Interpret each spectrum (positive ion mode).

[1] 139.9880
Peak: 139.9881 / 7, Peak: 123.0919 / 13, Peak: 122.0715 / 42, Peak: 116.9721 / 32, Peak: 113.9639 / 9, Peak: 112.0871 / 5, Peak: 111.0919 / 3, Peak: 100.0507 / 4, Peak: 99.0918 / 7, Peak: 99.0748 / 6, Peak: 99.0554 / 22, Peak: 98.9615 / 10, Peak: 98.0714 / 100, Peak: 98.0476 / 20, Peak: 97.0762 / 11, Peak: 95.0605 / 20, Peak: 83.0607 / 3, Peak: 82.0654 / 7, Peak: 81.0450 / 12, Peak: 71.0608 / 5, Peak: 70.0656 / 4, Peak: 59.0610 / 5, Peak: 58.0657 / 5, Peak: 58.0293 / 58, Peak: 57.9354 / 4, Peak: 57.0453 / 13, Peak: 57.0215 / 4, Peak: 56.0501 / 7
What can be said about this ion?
No confident match or formula. Observed at 456 s.

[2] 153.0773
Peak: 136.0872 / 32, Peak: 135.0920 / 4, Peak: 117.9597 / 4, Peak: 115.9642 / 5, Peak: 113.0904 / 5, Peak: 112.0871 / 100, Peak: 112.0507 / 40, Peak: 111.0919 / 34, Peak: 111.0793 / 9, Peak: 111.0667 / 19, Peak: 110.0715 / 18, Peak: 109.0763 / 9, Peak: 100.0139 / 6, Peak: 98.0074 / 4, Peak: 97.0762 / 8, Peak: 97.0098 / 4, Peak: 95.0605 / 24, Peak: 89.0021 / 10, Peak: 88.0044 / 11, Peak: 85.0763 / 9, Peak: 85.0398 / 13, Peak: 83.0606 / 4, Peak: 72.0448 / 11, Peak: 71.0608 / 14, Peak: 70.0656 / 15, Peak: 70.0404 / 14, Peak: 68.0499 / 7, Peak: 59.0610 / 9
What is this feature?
Best ion formula, uncertain: C6H9N4O+. Observed at 457 s.

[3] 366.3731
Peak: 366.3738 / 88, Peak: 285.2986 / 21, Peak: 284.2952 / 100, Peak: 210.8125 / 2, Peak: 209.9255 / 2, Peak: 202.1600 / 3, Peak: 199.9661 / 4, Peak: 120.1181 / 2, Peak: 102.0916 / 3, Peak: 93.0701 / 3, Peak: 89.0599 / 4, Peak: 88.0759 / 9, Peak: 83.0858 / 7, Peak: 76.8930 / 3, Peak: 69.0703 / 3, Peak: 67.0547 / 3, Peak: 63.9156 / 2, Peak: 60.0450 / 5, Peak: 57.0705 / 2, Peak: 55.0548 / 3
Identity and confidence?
[M+H]+ of C24H47NO; probably N-cyclohexyloctadecanamide, CCCCCCCCCCCCCCCCCC(=O)NC1CCCCC1 or a near isomer. Class: Fatty Acyls. Observed at 458 s.
Candidates for C24H47NO [M+H]+, with the chance of each: N-cyclohexyloctadecanamide, CCCCCCCCCCCCCCCCCC(=O)NC1CCCCC1: 0.77 | something else: 0.23
Annotated peaks: m/z 366.3738 C24H48NO+ precursor | m/z 284.2952 C18H38NO+ (C6H10 lost) | m/z 88.0759 C4H10NO+ | m/z 83.0858 C6H11+ | m/z 60.0450 C2H6NO+

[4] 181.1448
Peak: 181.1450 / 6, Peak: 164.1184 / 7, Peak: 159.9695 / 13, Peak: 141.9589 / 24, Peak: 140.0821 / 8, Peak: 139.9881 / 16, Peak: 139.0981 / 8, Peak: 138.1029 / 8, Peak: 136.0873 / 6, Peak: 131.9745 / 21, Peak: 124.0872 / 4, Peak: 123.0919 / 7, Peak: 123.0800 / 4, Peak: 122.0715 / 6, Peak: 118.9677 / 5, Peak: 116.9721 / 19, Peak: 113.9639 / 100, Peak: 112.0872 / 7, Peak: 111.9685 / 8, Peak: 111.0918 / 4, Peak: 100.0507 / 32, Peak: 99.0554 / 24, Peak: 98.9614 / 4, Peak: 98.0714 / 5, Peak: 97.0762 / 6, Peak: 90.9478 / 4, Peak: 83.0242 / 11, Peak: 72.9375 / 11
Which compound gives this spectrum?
Best ion formula, uncertain: C9H17N4+. The call may need more than this one scan. Much of the strong signal is not assigned to this ion. Observed at 462 s.

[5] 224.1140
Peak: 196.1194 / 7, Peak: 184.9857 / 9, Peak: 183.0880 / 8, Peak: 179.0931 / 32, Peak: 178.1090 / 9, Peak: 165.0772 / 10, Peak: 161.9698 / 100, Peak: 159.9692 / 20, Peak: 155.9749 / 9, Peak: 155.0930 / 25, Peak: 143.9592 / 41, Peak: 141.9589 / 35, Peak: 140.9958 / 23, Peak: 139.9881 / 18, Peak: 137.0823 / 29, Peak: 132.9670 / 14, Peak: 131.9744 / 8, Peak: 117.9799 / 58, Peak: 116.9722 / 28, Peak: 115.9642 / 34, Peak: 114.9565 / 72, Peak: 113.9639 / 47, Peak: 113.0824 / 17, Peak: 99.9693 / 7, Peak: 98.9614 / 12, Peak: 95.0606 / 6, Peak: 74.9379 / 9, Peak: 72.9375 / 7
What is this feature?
Neutral losses: CH3NO to 179.0931. Small ions: 155.0930 C6H11N4O+, 137.0823 C6H9N4+, 113.0824 C4H9N4+, 95.0606 C5H7N2+. Observed at 465 s.

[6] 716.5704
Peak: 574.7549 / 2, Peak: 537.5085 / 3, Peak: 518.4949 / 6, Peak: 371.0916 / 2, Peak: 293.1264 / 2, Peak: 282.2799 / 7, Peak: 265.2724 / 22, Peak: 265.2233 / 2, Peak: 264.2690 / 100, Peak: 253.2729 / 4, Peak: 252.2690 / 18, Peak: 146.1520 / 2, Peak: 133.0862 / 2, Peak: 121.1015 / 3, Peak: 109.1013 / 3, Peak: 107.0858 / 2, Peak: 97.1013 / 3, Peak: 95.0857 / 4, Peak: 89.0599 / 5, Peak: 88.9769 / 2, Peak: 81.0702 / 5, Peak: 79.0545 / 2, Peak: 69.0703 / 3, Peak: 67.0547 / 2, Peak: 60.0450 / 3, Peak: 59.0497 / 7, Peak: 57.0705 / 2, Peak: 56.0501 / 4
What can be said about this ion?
Likely the lipid HexCer 34:1;O3 (C40H77NO9, [M+H]+). Observed at 466 s.
Annotated peaks: m/z 518.4949 C34H64NO2+ | m/z 282.2799 C18H36NO+ | m/z 264.2690 C18H34N+ | m/z 252.2690 C17H34N+ | m/z 81.0702 C6H9+ | m/z 59.0497 C3H7O+

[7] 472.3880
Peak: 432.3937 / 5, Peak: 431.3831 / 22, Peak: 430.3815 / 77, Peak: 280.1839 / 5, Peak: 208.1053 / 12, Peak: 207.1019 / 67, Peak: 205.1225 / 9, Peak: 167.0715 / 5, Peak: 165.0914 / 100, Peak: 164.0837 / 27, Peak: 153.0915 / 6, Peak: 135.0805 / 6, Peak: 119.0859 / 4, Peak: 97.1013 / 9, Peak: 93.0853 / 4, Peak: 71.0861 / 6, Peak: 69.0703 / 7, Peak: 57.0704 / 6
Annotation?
Small ions: 165.0914 C10H13O2+, 153.0915 C9H13O2+, 135.0805 C9H11O+, 97.1013 C7H13+, 71.0861 C5H11+, 69.0703 C5H9+, 57.0704 C4H9+. Observed at 466 s.

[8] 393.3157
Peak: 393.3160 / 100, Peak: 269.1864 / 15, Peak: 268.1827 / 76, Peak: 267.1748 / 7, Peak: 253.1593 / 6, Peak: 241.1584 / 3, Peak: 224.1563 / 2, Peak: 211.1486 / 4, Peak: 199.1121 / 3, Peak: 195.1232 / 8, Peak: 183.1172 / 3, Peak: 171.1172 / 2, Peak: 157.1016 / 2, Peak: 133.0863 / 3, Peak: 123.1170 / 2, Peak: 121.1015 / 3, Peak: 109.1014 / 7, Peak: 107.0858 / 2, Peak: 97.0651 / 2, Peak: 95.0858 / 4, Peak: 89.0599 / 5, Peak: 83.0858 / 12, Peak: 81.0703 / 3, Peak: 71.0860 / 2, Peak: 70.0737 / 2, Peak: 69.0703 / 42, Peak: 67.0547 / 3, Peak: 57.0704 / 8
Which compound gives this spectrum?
[M+H]+ of C28H40O; best candidate, uncertain: Ergosta-4,6,8(14),22-tetraen-3-one, CC(C)C(C)C=CC(C)C1CCC2=C3C=CC4=CC(=O)CCC4(C)C3CCC21C. Observed at 467 s.
Candidates for C28H40O [M+H]+, with the chance of each: Ergosta-4,6,8(14),22-tetraen-3-one, CC(C)C(C)C=CC(C)C1CCC2=C3C=CC4=CC(=O)CCC4(C)C3CCC21C: 0.67 | something else: 0.33
Annotated peaks: m/z 393.3160 C28H41O+ precursor | m/z 268.1827 C19H24O+• | m/z 267.1748 C19H23O+ | m/z 253.1593 C18H21O+ | m/z 241.1584 C17H21O+ | m/z 211.1486 C16H19+ | m/z 199.1121 C14H15O+ | m/z 109.1014 C8H13+ | m/z 95.0858 C7H11+ | m/z 83.0858 C6H11+ | m/z 81.0703 C6H9+ | m/z 69.0703 C5H9+ | m/z 57.0704 C4H9+

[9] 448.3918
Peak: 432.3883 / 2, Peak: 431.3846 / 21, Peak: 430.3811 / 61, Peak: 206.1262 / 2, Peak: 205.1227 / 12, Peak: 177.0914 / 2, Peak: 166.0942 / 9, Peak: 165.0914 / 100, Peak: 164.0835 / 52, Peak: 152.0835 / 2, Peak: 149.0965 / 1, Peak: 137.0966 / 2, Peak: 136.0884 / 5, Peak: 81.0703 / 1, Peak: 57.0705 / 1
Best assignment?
Neutral losses: H2O to 430.3811. Small ions: 165.0914 C10H13O2+. Ranked ion formulas (unconfirmed): C27H50N3O2+, score 0.49. Observed at 468 s.

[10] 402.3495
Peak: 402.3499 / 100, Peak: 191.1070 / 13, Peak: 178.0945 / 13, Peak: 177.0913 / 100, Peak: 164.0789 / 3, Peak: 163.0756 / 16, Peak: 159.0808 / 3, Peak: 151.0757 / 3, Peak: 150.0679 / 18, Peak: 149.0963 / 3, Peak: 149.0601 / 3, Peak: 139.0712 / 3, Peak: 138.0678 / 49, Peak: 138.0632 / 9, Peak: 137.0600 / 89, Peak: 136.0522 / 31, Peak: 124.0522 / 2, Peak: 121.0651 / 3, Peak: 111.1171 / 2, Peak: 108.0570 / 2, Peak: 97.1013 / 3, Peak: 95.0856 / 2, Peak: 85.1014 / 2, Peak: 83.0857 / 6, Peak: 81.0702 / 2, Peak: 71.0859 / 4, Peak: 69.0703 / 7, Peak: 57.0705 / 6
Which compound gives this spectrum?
Small ions: 137.0600 C8H9O2+, 83.0857 C6H11+, 69.0703 C5H9+, 57.0705 C4H9+. Observed at 470 s.

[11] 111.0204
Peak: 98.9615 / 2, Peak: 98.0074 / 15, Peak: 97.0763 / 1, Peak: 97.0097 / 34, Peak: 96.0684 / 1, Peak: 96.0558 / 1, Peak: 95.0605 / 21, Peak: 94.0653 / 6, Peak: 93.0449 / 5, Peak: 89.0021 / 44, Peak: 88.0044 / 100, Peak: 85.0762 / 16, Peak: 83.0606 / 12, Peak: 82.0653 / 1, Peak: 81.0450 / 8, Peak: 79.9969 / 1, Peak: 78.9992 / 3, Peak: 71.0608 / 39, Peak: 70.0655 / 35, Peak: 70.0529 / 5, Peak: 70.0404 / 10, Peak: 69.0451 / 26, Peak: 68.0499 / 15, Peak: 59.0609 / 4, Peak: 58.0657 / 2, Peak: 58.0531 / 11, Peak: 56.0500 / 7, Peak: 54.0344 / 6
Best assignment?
Unknown. Observed at 470 s.

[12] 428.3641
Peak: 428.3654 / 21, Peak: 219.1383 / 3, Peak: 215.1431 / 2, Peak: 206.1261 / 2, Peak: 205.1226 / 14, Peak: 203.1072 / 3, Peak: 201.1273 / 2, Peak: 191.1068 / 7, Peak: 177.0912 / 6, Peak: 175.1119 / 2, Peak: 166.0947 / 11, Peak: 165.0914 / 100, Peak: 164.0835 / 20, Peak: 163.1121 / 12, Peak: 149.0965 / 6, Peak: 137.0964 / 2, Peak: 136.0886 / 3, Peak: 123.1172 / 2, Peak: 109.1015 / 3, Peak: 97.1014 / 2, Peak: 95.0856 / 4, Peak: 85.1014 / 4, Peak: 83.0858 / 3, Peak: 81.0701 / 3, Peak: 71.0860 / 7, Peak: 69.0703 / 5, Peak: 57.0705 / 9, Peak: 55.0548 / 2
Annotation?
Small ions: 165.0914 C10H13O2+, 163.1121 C11H15O+, 149.0965 C10H13O+, 71.0860 C5H11+, 69.0703 C5H9+, 57.0705 C4H9+. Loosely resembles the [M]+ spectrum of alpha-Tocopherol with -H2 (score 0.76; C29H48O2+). Observed at 472 s.

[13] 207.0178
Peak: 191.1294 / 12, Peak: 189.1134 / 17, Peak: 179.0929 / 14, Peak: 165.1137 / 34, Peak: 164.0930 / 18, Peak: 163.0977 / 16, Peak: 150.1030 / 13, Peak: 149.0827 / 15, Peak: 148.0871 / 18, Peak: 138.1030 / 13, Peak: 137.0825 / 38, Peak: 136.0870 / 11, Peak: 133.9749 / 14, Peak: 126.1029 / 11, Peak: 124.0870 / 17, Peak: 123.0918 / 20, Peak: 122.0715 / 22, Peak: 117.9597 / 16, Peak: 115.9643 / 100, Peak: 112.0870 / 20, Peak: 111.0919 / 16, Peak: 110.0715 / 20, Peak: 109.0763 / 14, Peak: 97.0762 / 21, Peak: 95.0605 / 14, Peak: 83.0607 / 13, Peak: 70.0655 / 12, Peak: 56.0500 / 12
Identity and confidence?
Small ions: 95.0605 C5H7N2+, 83.0607 C4H7N2+, 70.0655 C4H8N+, 56.0500 C3H6N+. Observed at 473 s.

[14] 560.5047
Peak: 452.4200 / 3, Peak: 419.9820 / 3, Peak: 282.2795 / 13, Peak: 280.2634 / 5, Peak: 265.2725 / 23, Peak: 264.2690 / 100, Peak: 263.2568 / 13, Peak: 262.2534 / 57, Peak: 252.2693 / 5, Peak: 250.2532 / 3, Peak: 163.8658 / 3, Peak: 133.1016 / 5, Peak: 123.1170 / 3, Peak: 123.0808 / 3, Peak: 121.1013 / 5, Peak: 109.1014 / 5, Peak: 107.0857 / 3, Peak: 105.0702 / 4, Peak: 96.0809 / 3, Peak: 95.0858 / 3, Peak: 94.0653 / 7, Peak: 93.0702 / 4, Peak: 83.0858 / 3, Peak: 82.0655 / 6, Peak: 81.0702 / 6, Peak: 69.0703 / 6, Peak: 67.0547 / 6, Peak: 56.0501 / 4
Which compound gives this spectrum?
Ion C36H66NO3+, likely [M+H]+ of C36H65NO3; structure open. Observed at 473 s.
Annotated peaks: m/z 282.2795 C18H36NO+ | m/z 280.2634 C18H34NO+ | m/z 264.2690 C18H34N+ | m/z 262.2534 C18H32N+ | m/z 252.2693 C17H34N+ | m/z 133.1016 C10H13+ | m/z 121.1013 C9H13+ | m/z 109.1014 C8H13+ | m/z 105.0702 C8H9+ | m/z 94.0653 C6H8N+ | m/z 93.0702 C7H9+ | m/z 82.0655 C5H8N+ | m/z 81.0702 C6H9+ | m/z 69.0703 C5H9+ | m/z 67.0547 C5H7+

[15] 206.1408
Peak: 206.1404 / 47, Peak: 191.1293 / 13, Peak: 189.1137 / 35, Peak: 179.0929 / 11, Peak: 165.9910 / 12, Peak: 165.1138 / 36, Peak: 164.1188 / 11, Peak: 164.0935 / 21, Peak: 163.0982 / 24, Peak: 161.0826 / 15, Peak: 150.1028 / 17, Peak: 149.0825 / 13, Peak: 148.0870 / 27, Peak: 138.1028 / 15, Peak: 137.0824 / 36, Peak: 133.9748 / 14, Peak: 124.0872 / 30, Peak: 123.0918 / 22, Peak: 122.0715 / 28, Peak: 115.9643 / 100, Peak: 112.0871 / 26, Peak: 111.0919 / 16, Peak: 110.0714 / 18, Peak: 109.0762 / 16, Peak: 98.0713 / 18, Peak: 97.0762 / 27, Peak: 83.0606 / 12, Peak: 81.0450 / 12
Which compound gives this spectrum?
Best ion formula, uncertain: C10H16N5+. Observed at 476 s.
Annotated peaks: m/z 206.1404 C10H16N5+ precursor | m/z 189.1137 C10H13N4+ (NH3 lost) | m/z 165.1138 C8H13N4+ (C2H3N lost) | m/z 164.1188 C9H14N3+ (CH2N2 lost) | m/z 164.0935 C7H10N5+ (C3H6 lost) | m/z 163.0982 C8H11N4+ (C2H5N lost) | m/z 161.0826 C8H9N4+ (C2H7N lost) | m/z 150.1028 C8H12N3+ (C2H4N2 lost) | m/z 149.0825 C7H9N4+ (C3H7N lost) | m/z 148.0870 C8H10N3+ (C2H6N2 lost) | m/z 138.1028 C7H12N3+ (C3H4N2 lost) | m/z 137.0824 C6H9N4+ (C4H7N lost) | m/z 124.0872 C6H10N3+ (C4H6N2 lost) | m/z 123.0918 C7H11N2+ (C3H5N3 lost) | m/z 122.0715 C6H8N3+ (C4H8N2 lost) | m/z 112.0871 C5H10N3+ (C5H6N2 lost) | m/z 111.0919 C6H11N2+ (C4H5N3 lost) | m/z 110.0714 C5H8N3+ (C5H8N2 lost) | m/z 109.0762 C6H9N2+ (C4H7N3 lost) | m/z 98.0713 C4H8N3+ | m/z 97.0762 C5H9N2+ | m/z 83.0606 C4H7N2+ | m/z 81.0450 C4H5N2+

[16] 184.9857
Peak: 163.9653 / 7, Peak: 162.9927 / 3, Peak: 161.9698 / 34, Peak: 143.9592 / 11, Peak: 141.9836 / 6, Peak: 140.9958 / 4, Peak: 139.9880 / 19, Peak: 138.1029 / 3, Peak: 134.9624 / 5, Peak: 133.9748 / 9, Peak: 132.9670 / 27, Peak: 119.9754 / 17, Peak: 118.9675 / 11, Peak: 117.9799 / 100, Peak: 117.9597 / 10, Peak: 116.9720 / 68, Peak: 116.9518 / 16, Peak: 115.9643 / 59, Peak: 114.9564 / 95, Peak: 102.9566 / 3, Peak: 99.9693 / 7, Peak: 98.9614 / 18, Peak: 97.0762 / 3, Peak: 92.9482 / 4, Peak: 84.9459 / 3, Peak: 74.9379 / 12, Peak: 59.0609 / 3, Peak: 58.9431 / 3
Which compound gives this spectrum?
Likely inorganic or metal-containing ion. Observed at 477 s.

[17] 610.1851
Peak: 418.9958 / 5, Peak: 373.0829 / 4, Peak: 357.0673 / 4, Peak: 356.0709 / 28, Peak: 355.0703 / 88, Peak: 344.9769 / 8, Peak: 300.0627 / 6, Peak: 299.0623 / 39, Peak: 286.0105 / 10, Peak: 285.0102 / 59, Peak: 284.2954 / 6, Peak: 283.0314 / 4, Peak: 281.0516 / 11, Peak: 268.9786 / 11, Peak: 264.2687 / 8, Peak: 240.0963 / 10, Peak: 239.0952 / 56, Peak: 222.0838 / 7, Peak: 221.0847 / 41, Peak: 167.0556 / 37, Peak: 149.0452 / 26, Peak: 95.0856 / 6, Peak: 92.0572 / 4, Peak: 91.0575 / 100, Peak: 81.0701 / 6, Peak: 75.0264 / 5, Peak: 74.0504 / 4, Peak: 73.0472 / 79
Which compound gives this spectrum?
Small ions: 149.0452 C5H9O5+, 95.0856 C7H11+, 81.0701 C6H9+. Observed at 478 s.

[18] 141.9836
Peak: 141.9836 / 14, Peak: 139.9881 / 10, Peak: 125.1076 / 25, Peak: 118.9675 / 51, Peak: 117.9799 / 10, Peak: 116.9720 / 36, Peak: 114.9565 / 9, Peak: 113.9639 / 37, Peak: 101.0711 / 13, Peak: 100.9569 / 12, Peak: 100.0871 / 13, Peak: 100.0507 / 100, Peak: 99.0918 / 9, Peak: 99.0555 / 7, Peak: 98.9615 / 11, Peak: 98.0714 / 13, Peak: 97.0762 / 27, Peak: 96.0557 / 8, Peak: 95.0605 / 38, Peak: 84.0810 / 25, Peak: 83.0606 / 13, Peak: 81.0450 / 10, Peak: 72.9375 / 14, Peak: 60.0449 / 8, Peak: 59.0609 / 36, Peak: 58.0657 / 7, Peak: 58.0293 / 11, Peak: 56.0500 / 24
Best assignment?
Unassigned. Observed at 479 s.

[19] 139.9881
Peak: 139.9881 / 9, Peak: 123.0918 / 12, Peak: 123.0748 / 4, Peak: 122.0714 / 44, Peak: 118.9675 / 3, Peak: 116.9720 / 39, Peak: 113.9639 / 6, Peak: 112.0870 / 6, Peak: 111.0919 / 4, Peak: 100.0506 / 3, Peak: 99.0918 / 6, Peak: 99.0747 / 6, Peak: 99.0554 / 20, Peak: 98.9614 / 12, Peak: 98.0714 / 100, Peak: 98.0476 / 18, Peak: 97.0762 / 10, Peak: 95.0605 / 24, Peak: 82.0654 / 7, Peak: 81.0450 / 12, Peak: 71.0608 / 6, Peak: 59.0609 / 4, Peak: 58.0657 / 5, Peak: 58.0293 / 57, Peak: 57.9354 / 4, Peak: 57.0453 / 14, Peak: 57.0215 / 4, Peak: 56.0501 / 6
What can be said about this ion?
Likely inorganic or metal-containing ion. A better scan would help confirm this. Observed at 479 s.

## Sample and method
Organism or sample type: Mus musculus
MS platform: Q Exactive
Run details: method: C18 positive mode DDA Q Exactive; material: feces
Data set: Maternal Infant Mouse Antibiotics
